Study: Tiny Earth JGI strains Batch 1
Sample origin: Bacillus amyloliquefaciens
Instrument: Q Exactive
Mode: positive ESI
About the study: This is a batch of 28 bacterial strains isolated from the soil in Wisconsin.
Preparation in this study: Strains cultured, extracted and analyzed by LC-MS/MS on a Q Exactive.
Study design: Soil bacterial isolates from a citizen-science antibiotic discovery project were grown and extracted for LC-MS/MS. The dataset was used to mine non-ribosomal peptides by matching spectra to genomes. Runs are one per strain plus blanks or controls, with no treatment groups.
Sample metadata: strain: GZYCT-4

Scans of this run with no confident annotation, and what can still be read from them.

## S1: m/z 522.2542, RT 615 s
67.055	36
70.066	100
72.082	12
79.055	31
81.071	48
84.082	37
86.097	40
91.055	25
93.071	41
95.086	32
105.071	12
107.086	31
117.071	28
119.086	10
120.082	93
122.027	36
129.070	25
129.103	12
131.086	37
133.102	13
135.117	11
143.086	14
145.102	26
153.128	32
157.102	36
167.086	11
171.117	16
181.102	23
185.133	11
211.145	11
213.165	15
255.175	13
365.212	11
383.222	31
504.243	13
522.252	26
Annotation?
Tentative composition C27H40NO7S+. A better scan would help confirm this.
Peak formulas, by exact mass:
- 67.055 C5H7+
- 70.066 C4H8N+
- 72.082 C4H10N+
- 79.055 C6H7+
- 81.071 C6H9+
- 84.082 C5H10N+
- 86.097 C5H12N+
- 91.055 C7H7+
- 93.071 C7H9+
- 95.086 C7H11+
- 105.071 C8H9+
- 107.086 C8H11+
- 117.071 C9H9+
- 119.086 C9H11+
- 120.082 C8H10N+
- 122.027 C3H8NO2S+
- 129.070 C10H9+
- 131.086 C10H11+
- 133.102 C10H13+
- 135.117 C10H15+
- 143.086 C11H11+
- 145.102 C11H13+
- 153.128 C10H17O+
- 157.102 C12H13+
- 167.086 C13H11+
- 171.117 C13H15+
- 181.102 C14H13+
- 185.133 C14H17+
- 213.165 C16H21+
- 255.175 C18H23O+
- 365.212 C24H29O3+
- 383.222 C24H31O4+
- 504.243 C27H38NO6S+ (loss of H2O)
- 522.252 C27H40NO7S+ precursor

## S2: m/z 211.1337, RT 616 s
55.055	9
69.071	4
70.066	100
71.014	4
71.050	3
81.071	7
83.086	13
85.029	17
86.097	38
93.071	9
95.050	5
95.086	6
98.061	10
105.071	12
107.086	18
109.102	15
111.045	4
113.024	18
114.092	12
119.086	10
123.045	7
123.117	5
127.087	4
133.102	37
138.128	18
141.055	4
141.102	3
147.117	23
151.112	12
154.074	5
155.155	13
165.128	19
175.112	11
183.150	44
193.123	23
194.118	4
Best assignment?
Precursor loses H2O to 193.123, CH2O2 to 165.128, C2H4O2 to 151.112, CH2O2 + H2O to 147.117. Low-mass fragments fit 165.128 C11H17O+, 151.112 C10H15O+, 147.117 C11H15+, 138.128 C9H16N+, 133.102 C10H13+, 123.045 C7H7O2+, 119.086 C9H11+, 113.024 C5H5O3+, 109.102 C8H13+, 107.086 C8H11+, 105.071 C8H9+, 95.086 C7H11+, 93.071 C7H9+, 86.097 C5H12N+, 85.029 C4H5O2+, 83.086 C6H11+, 81.071 C6H9+. Often a marker: 86.097 (leucine or isoleucine immonium); isomers are possible. No confident formula. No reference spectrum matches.

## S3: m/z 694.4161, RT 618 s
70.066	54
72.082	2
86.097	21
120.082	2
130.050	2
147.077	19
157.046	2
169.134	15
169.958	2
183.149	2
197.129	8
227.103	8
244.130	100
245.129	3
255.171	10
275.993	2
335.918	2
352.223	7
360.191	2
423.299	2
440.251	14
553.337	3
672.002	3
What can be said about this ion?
Tentative composition C33H56N7O9+.
Peak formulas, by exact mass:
- 70.066 C4H8N+
- 86.097 C5H12N+
- 147.077 C5H11N2O3+
- 169.134 C9H17N2O+
- 197.129 C10H17N2O2+
- 227.103 C10H15N2O4+
- 244.130 C10H18N3O4+
- 255.171 C13H23N2O3+
